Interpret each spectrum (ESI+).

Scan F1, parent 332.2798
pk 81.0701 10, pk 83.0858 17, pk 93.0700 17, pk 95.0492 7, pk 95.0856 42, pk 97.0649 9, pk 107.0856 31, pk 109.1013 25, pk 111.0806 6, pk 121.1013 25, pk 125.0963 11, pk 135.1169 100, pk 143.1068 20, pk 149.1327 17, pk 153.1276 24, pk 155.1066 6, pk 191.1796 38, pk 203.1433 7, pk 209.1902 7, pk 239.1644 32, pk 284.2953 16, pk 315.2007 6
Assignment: Ion C18H38NO4+, likely [M+NH4]+ of C18H34O4; structure open. Estimated probability 0.86. RT 9.8 min.
Assigned peaks: 81.0701 = C6H9+ | 83.0858 = C6H11+ | 93.0700 = C7H9+ | 95.0492 = C6H7O+ | 95.0856 = C7H11+ | 97.0649 = C6H9O+ | 107.0856 = C8H11+ | 109.1013 = C8H13+ | 111.0806 = C7H11O+ | 121.1013 = C9H13+ | 125.0963 = C8H13O+ | 135.1169 = C10H15+ | 143.1068 = C8H15O2+ | 149.1327 = C11H17+ | 153.1276 = C10H17O+ | 155.1066 = C9H15O2+

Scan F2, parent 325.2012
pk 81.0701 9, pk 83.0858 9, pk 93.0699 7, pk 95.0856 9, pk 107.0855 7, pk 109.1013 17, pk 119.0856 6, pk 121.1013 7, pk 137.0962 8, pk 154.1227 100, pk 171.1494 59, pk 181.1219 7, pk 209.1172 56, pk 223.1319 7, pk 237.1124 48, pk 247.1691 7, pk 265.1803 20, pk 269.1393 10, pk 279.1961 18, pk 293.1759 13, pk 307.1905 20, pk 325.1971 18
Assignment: Tentative composition C18H29O5+. Estimated probability 0.52. RT 9.8 min.
Assigned peaks: 81.0701 = C6H9+ | 83.0858 = C6H11+ | 93.0699 = C7H9+ | 95.0856 = C7H11+ | 107.0855 = C8H11+ | 109.1013 = C8H13+ | 119.0856 = C9H11+ | 121.1013 = C9H13+ | 137.0962 = C9H13O+ | 181.1219 = C11H17O2+ | 209.1172 = C12H17O3+ | 237.1124 = C13H17O4+ (C5H12O lost) | 247.1691 = C16H23O2+ (C2H6O3 lost) | 265.1803 = C16H25O3+ (C2H4O2 lost) | 269.1393 = C14H21O5+ (C4H8 lost) | 279.1961 = C17H27O3+ (CH2O2 lost) | 293.1759 = C17H25O4+ (CH4O lost) | 307.1905 = C18H27O4+ (H2O lost)

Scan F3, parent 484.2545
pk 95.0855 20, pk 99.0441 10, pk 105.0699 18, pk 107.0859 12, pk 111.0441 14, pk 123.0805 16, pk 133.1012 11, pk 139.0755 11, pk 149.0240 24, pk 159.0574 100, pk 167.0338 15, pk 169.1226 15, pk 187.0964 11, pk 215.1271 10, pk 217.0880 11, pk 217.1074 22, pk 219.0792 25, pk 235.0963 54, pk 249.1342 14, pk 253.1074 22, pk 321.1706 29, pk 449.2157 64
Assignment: Ion C24H38NO9+, likely [M+NH4]+ of C24H34O9; structure open. A better scan would help confirm this. Estimated probability 0.87. RT 9.6 min.
Assigned peaks: 95.0855 = C7H11+ | 99.0441 = C5H7O2+ | 105.0699 = C8H9+ | 107.0859 = C8H11+ | 111.0441 = C6H7O2+ | 123.0805 = C8H11O+ | 133.1012 = C10H13+ | 139.0755 = C8H11O2+ | 149.0240 = C8H5O3+ | 167.0338 = C8H7O4+ | 169.1226 = C10H17O2+ | 187.0964 = C9H15O4+ | 215.1271 = C11H19O4+ | 217.0880 = C16H11N+• | 217.1074 = C10H17O5+ | 235.0963 = C13H15O4+ | 249.1342 = C11H21O6+ | 253.1074 = C13H17O5+ | 321.1706 = C18H25O5+ | 449.2157 = C24H33O8+ (H2O + NH3 lost)

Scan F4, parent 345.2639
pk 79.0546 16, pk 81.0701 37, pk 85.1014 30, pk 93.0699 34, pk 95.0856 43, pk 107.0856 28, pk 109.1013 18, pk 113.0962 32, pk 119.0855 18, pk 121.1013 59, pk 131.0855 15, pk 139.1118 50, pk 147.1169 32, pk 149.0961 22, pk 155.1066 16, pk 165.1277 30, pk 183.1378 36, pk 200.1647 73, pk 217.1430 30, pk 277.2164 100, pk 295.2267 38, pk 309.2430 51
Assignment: Tentatively the lipid FA 18:1;O3 methyl ester (C19H36O5, [M+H]+). Estimated probability 0.53. RT 9.7 min.
Assigned peaks: 79.0546 = C6H7+ | 81.0701 = C6H9+ | 85.1014 = C6H13+ | 93.0699 = C7H9+ | 95.0856 = C7H11+ | 107.0856 = C8H11+ | 109.1013 = C8H13+ | 113.0962 = C7H13O+ | 119.0855 = C9H11+ | 121.1013 = C9H13+ | 131.0855 = C10H11+ | 139.1118 = C9H15O+ | 147.1169 = C11H15+ | 149.0961 = C10H13O+ | 155.1066 = C9H15O2+ | 165.1277 = C11H17O+ | 183.1378 = C11H19O2+ | 217.1430 = C11H21O4+ | 277.2164 = C18H29O2+ (CH8O3 lost) | 295.2267 = C18H31O3+ (CH6O2 lost) | 309.2430 = C19H33O3+ (2 H2O lost)

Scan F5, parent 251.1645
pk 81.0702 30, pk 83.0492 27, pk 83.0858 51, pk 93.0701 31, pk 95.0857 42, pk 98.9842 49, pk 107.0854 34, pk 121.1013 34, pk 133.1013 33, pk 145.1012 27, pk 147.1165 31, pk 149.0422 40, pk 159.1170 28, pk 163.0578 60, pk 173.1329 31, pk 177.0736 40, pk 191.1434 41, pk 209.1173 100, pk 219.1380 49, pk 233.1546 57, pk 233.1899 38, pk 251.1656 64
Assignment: Ion C15H23O3+, likely [M+H]+ of C15H22O3; structure open. Estimated probability 0.71. RT 9.8 min.
Assigned peaks: 81.0702 = C6H9+ | 83.0492 = C5H7O+ | 83.0858 = C6H11+ | 93.0701 = C7H9+ | 95.0857 = C7H11+ | 107.0854 = C8H11+ | 121.1013 = C9H13+ | 133.1013 = C10H13+ | 145.1012 = C11H13+ | 147.1165 = C11H15+ | 159.1170 = C12H15+ (C3H8O3 lost) | 173.1329 = C13H17+ (C2H6O3 lost) | 191.1434 = C13H19O+ (C2H4O2 lost) | 209.1173 = C12H17O3+ (C3H6 lost) | 219.1380 = C14H19O2+ (CH4O lost) | 233.1546 = C15H21O2+ (H2O lost) | 251.1656 = precursor

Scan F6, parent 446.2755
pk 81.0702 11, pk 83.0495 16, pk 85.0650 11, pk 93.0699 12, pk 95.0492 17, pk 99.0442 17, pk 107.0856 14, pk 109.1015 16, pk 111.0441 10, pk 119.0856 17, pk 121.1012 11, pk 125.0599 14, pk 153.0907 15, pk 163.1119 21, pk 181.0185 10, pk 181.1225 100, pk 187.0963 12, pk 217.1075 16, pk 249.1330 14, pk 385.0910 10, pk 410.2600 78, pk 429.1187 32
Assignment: Tentative composition C22H40NO8+. Estimated probability 0.57. RT 9.8 min.
Assigned peaks: 81.0702 = C6H9+ | 83.0495 = C5H7O+ | 85.0650 = C5H9O+ | 93.0699 = C7H9+ | 95.0492 = C6H7O+ | 99.0442 = C5H7O2+ | 107.0856 = C8H11+ | 109.1015 = C8H13+ | 111.0441 = C6H7O2+ | 119.0856 = C9H11+ | 121.1012 = C9H13+ | 125.0599 = C7H9O2+ | 153.0907 = C9H13O2+ | 163.1119 = C11H15O+ | 181.1225 = C11H17O2+ | 187.0963 = C9H15O4+ | 217.1075 = C10H17O5+ | 249.1330 = C11H21O6+

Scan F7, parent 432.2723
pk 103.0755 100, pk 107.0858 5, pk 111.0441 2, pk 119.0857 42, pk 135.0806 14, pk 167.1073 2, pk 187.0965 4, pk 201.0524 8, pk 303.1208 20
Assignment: Tentative composition C23H39NNaO5+. This ion alone may not settle the call. Estimated probability 0.85. RT 9.7 min.
Assigned peaks: 103.0755 = C5H11O2+ | 107.0858 = C8H11+ | 119.0857 = C9H11+ | 135.0806 = C9H11O+ | 201.0524 = C10H10NaO3+ | 303.1208 = C15H20NaO5+

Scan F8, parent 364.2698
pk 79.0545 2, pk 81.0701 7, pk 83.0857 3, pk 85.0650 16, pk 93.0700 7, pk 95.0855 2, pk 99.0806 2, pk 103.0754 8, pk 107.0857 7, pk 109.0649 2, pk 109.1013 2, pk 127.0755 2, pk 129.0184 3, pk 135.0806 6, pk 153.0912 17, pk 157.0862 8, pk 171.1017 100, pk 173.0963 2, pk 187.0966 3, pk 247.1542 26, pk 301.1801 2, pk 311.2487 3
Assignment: Tentative composition C18H38NO6+. Estimated probability 0.63. RT 9.7 min.
Assigned peaks: 81.0701 = C6H9+ | 85.0650 = C5H9O+ | 93.0700 = C7H9+ | 103.0754 = C5H11O2+ | 107.0857 = C8H11+ | 135.0806 = C9H11O+ | 153.0912 = C9H13O2+ | 157.0862 = C8H13O3+ | 171.1017 = C9H15O3+ | 247.1542 = C12H23O5+

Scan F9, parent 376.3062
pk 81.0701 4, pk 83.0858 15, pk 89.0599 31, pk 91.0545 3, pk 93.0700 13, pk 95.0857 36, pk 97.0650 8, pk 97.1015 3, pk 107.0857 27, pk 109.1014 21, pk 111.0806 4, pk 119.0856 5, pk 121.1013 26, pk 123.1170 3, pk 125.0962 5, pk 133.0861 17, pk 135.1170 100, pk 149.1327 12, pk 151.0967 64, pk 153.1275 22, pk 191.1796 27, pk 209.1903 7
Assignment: Ion C20H42NO5+, likely [M+NH4]+ of C20H38O5; structure open. Estimated probability 0.89. RT 9.8 min.
Assigned peaks: 83.0858 = C6H11+ | 93.0700 = C7H9+ | 95.0857 = C7H11+ | 97.0650 = C6H9O+ | 107.0857 = C8H11+ | 109.1014 = C8H13+ | 119.0856 = C9H11+ | 121.1013 = C9H13+ | 125.0962 = C8H13O+ | 135.1170 = C10H15+ | 149.1327 = C11H17+ | 151.0967 = C6H15O4+ | 153.1275 = C10H17O+ | 191.1796 = C14H23+

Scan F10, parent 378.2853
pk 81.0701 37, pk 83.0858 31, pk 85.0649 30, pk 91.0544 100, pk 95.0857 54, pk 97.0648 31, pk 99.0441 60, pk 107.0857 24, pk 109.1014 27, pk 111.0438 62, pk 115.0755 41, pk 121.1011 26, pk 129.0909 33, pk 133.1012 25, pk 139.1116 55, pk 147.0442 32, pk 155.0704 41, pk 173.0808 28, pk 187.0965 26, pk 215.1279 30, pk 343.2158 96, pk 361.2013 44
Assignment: Tentative composition C19H40NO6+. This ion alone may not settle the call. Estimated probability 0.75. RT 9.5 min.
Assigned peaks: 81.0701 = C6H9+ | 83.0858 = C6H11+ | 85.0649 = C5H9O+ | 91.0544 = C7H7+ | 95.0857 = C7H11+ | 97.0648 = C6H9O+ | 99.0441 = C5H7O2+ | 107.0857 = C8H11+ | 109.1014 = C8H13+ | 111.0438 = C6H7O2+ | 115.0755 = C6H11O2+ | 121.1011 = C9H13+ | 129.0909 = C7H13O2+ | 133.1012 = C10H13+ | 139.1116 = C9H15O+ | 147.0442 = C9H7O2+ | 155.0704 = C8H11O3+ | 173.0808 = C8H13O4+ | 187.0965 = C9H15O4+

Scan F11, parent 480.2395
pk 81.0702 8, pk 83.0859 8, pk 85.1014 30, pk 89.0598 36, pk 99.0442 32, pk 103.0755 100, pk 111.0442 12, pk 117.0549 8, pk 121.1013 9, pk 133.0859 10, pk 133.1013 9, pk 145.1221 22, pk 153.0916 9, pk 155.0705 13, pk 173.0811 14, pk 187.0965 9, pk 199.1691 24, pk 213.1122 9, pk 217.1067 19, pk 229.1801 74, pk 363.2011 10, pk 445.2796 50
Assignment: Small ions: 173.0811 C8H13O4+, 155.0705 C8H11O3+, 153.0916 C9H13O2+, 133.1013 C10H13+, 133.0859 C6H13O3+, 121.1013 C9H13+, 117.0549 C5H9O3+, 111.0442 C6H7O2+, 103.0755 C5H11O2+, 99.0442 C5H7O2+, 89.0598 C4H9O2+, 85.1014 C6H13+, 83.0859 C6H11+, 81.0702 C6H9+. Possible markers: 89.0598 (polyethylene glycol unit). RT 9.8 min.

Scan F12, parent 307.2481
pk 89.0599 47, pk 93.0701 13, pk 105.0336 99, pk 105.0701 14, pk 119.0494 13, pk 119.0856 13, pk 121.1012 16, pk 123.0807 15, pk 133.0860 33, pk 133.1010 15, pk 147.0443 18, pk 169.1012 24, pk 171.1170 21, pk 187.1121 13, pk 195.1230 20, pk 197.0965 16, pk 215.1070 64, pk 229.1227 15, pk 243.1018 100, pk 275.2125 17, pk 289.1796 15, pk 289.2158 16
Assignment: Ion C16H35O5+, likely [M+H]+ of C16H34O5; structure open. RT 9.6 min.

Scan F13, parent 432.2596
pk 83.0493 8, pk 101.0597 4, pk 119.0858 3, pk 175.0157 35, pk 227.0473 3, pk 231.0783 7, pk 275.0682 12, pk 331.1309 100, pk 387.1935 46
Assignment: Tentative composition C21H38NO8+. This ion alone may not settle the call. Much of the strong signal is not assigned to this ion. RT 9.6 min.

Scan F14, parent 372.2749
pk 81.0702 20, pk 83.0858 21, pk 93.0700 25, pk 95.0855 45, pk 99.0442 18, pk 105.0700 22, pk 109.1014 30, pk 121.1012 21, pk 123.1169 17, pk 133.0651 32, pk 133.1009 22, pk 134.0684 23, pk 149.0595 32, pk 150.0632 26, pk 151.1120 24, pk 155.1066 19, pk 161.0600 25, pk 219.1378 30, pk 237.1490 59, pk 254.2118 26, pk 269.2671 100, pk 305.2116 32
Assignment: Tentative composition C20H38NO5+. A better scan would help confirm this. Estimated probability 0.80. RT 9.9 min.
Assigned peaks: 81.0702 = C6H9+ | 83.0858 = C6H11+ | 93.0700 = C7H9+ | 95.0855 = C7H11+ | 99.0442 = C5H7O2+ | 105.0700 = C8H9+ | 109.1014 = C8H13+ | 121.1012 = C9H13+ | 123.1169 = C9H15+ | 133.0651 = C9H9O+ | 133.1009 = C10H13+ | 149.0595 = C9H9O2+ | 151.1120 = C10H15O+ | 155.1066 = C9H15O2+ | 161.0600 = C10H9O2+ | 254.2118 = C15H28NO2+ | 305.2116 = C19H29O3+ (CH9NO2 lost)

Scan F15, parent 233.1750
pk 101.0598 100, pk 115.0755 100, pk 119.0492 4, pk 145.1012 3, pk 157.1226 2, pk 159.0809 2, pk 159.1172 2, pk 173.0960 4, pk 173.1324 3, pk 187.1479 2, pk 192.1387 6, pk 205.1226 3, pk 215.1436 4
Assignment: Ion C12H25O4+, likely [M+H]+ of C12H24O4; structure open. Estimated probability 0.88. RT 9.7 min.
Assigned peaks: 101.0598 = C5H9O2+ | 115.0755 = C6H11O2+

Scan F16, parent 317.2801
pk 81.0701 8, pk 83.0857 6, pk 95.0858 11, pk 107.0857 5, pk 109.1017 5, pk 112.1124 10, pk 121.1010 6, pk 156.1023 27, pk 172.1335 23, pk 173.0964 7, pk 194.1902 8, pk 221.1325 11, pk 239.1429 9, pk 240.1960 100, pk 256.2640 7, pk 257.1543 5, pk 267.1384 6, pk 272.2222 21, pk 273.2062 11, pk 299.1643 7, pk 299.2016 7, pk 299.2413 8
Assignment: Tentative composition C17H37N2O3+. Estimated probability 0.57. RT 9.7 min.
Assigned peaks: 81.0701 = C6H9+ | 83.0857 = C6H11+ | 95.0858 = C7H11+ | 107.0857 = C8H11+ | 109.1017 = C8H13+ | 112.1124 = C7H14N+ | 121.1010 = C9H13+ | 156.1023 = C8H14NO2+ | 172.1335 = C9H18NO2+ | 240.1960 = C14H26NO2+ (C3H11NO lost) | 256.2640 = C16H34NO+ (CH3NO2 lost) | 272.2222 = C15H30NO3+ (C2H7N lost)

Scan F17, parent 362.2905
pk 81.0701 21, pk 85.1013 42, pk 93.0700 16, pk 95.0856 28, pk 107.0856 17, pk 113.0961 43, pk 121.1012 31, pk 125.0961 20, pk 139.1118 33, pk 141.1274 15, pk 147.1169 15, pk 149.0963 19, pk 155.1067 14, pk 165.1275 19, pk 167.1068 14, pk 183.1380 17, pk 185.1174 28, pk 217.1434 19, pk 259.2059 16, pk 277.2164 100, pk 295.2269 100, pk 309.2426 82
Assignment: Tentatively the lipid FA 18:1;O3 methyl ester (C19H36O5, [M+NH4]+). Estimated probability 0.56. RT 9.7 min.
Assigned peaks: 81.0701 = C6H9+ | 85.1013 = C6H13+ | 93.0700 = C7H9+ | 95.0856 = C7H11+ | 107.0856 = C8H11+ | 113.0961 = C7H13O+ | 121.1012 = C9H13+ | 125.0961 = C8H13O+ | 139.1118 = C9H15O+ | 141.1274 = C9H17O+ | 147.1169 = C11H15+ | 149.0963 = C10H13O+ | 155.1067 = C9H15O2+ | 165.1275 = C11H17O+ | 167.1068 = C10H15O2+ | 183.1380 = C11H19O2+ | 185.1174 = C10H17O3+ | 217.1434 = C11H21O4+ | 259.2059 = C18H27O+ | 277.2164 = C18H29O2+ (CH11NO3 lost) | 295.2269 = C18H31O3+ (CH9NO2 lost) | 309.2426 = C19H33O3+ (2 H2O + NH3 lost)

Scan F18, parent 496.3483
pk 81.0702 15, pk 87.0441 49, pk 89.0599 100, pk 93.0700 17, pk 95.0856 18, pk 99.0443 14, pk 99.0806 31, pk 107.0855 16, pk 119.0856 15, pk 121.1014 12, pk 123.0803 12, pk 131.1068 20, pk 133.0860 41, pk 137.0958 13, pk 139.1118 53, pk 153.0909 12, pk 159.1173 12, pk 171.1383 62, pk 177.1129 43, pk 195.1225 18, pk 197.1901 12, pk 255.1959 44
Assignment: Ion C24H50NO9+, likely [M+NH4]+ of C24H46O9; structure open. Estimated probability 0.84. RT 9.8 min.
Assigned peaks: 81.0702 = C6H9+ | 87.0441 = C4H7O2+ | 89.0599 = C4H9O2+ | 93.0700 = C7H9+ | 95.0856 = C7H11+ | 99.0443 = C5H7O2+ | 99.0806 = C6H11O+ | 107.0855 = C8H11+ | 119.0856 = C9H11+ | 121.1014 = C9H13+ | 123.0803 = C8H11O+ | 131.1068 = C7H15O2+ | 133.0860 = C6H13O3+ | 137.0958 = C9H13O+ | 139.1118 = C9H15O+ | 153.0909 = C9H13O2+ | 159.1173 = C12H15+ | 171.1383 = C10H19O2+ | 177.1129 = C8H17O4+ | 195.1225 = C8H19O5+ | 197.1901 = C13H25O+ | 255.1959 = C15H27O3+

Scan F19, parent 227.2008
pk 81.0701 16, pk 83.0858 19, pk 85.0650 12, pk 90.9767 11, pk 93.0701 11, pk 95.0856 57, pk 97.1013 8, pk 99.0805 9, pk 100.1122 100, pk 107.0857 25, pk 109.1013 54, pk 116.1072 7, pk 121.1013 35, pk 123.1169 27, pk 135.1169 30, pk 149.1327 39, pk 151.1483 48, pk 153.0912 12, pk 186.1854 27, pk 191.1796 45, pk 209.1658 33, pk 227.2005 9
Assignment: Ion C14H27O2+, likely [M+H]+ of C14H26O2; structure open. Estimated probability 0.96. RT 9.8 min.
Assigned peaks: 81.0701 = C6H9+ | 83.0858 = C6H11+ | 85.0650 = C5H9O+ | 93.0701 = C7H9+ | 95.0856 = C7H11+ | 97.1013 = C7H13+ | 99.0805 = C6H11O+ | 107.0857 = C8H11+ | 109.1013 = C8H13+ | 121.1013 = C9H13+ | 123.1169 = C9H15+ | 149.1327 = C11H17+ (C3H10O2 lost) | 151.1483 = C11H19+ (C3H8O2 lost) | 191.1796 = C14H23+ (2 H2O lost) | 227.2005 = precursor

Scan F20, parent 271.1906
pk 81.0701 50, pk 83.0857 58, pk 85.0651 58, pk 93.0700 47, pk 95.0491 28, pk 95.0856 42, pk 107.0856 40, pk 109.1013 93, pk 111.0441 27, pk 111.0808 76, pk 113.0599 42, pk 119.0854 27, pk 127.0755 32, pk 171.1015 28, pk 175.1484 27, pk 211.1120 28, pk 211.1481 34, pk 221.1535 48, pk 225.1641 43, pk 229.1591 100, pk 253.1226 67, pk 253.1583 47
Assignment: The ion is C15H27O4+. Estimated probability 0.96. RT 9.8 min.
Assigned peaks: 81.0701 = C6H9+ | 83.0857 = C6H11+ | 85.0651 = C5H9O+ | 93.0700 = C7H9+ | 95.0491 = C6H7O+ | 95.0856 = C7H11+ | 107.0856 = C8H11+ | 109.1013 = C8H13+ | 111.0441 = C6H7O2+ | 111.0808 = C7H11O+ | 113.0599 = C6H9O2+ | 119.0854 = C9H11+ | 127.0755 = C7H11O2+ | 171.1015 = C9H15O3+ | 175.1484 = C13H19+ (C2H8O4 lost) | 221.1535 = C14H21O2+ (CH6O2 lost)

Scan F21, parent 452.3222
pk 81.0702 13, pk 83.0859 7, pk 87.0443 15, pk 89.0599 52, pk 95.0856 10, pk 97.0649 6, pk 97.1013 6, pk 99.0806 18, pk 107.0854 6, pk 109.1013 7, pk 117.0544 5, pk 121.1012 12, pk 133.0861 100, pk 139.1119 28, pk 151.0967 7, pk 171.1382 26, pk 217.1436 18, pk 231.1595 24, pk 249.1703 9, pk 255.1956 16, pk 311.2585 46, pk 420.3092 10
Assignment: Ion C22H46NO8+, likely [M+NH4]+ of C22H42O8; structure open. Estimated probability 0.84. RT 9.8 min.
Assigned peaks: 81.0702 = C6H9+ | 83.0859 = C6H11+ | 87.0443 = C4H7O2+ | 89.0599 = C4H9O2+ | 95.0856 = C7H11+ | 97.0649 = C6H9O+ | 97.1013 = C7H13+ | 99.0806 = C6H11O+ | 107.0854 = C8H11+ | 109.1013 = C8H13+ | 117.0544 = C5H9O3+ | 121.1012 = C9H13+ | 133.0861 = C6H13O3+ | 139.1119 = C9H15O+ | 151.0967 = C6H15O4+ | 171.1382 = C10H19O2+ | 217.1436 = C11H21O4+ | 231.1595 = C12H23O4+ | 249.1703 = C12H25O5+ | 311.2585 = C19H35O3+

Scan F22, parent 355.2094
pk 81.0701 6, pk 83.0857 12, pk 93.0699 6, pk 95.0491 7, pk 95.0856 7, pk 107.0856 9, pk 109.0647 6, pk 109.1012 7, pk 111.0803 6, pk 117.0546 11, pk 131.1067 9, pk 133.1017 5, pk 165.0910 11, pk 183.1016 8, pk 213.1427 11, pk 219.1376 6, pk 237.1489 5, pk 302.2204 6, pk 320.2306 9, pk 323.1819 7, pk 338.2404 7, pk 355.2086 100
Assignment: Tentative composition C17H32NaO6+. This ion alone may not settle the call. Estimated probability 0.72. RT 9.5 min.
Assigned peaks: 81.0701 = C6H9+ | 83.0857 = C6H11+ | 93.0699 = C7H9+ | 95.0491 = C6H7O+ | 95.0856 = C7H11+ | 107.0856 = C8H11+ | 109.0647 = C7H9O+ | 109.1012 = C8H13+ | 111.0803 = C7H11O+ | 117.0546 = C5H9O3+ | 131.1067 = C7H15O2+ | 133.1017 = C10H13+ | 165.0910 = C10H13O2+ | 183.1016 = C10H15O3+ | 219.1376 = C14H19O2+ | 237.1489 = C14H21O3+ | 323.1819 = C16H28NaO5+ (CH4O lost) | 355.2086 = precursor

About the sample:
Source given for the study: environmental samples
Acquired on: Q Exactive
Study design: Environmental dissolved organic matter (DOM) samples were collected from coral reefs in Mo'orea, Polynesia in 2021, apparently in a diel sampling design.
Material: reef water dissolved organic matter
Setting: coral reef
Project: Moorea2021 Diel PearlJam Recharge
